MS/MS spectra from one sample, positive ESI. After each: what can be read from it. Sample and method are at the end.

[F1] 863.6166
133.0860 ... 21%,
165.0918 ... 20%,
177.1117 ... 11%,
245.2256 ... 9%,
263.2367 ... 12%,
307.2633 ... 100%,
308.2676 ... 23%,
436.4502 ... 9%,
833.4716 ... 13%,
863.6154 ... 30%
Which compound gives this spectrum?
Unassigned. tR 10.1 min.

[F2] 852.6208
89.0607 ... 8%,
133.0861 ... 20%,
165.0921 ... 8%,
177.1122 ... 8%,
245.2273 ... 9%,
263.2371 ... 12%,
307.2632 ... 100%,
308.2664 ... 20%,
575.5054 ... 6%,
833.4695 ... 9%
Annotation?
No confident match or formula. tR 10.1 min.

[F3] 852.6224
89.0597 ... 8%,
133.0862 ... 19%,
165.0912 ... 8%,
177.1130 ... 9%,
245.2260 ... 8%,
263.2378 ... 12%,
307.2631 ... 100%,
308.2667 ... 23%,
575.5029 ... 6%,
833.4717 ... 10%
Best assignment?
Fragments with one fitting formula: 89.0597 C4H9O2+. tR 10.1 min.

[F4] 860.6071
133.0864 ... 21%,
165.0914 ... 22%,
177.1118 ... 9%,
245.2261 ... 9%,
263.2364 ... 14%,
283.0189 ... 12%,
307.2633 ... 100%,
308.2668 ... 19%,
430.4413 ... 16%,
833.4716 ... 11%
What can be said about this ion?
Unknown. tR 10.2 min.

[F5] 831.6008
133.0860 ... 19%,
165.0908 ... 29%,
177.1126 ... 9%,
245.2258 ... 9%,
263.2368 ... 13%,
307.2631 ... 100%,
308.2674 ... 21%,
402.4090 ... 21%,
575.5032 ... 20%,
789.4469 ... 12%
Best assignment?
Tentative composition C46H85N2NaO7P+. This ion alone may not settle the call. tR 10.2 min.

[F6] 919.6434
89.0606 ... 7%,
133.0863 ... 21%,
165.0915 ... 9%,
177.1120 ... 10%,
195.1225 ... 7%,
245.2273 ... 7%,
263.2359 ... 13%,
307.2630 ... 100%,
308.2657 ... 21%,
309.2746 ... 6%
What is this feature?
Fragments with one fitting formula: 89.0606 C4H9O2+. tR 10.3 min.

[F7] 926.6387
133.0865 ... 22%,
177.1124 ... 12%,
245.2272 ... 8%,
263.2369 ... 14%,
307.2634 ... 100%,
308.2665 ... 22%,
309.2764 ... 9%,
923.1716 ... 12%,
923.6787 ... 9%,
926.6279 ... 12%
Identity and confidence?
No annotation. tR 10.3 min.

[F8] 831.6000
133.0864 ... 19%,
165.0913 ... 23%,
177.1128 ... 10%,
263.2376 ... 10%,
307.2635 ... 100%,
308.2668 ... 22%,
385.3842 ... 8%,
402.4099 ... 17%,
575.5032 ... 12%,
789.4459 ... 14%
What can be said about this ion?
Tentative composition C46H85N2NaO7P+. This ion alone may not settle the call. tR 10.3 min.
Assigned peaks: 402.4099 C28H52N+; 385.3842 C28H49+

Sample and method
Source given for the study: food metagenome
MS platform: maXis
Food category: beverage_nonalcoholic
Material: beverage
Extract: ethanol-water (9:1)
Method: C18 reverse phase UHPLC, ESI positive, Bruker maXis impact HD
Setting: liquid
Title: GFOP - Food - Beverage - Data set 1
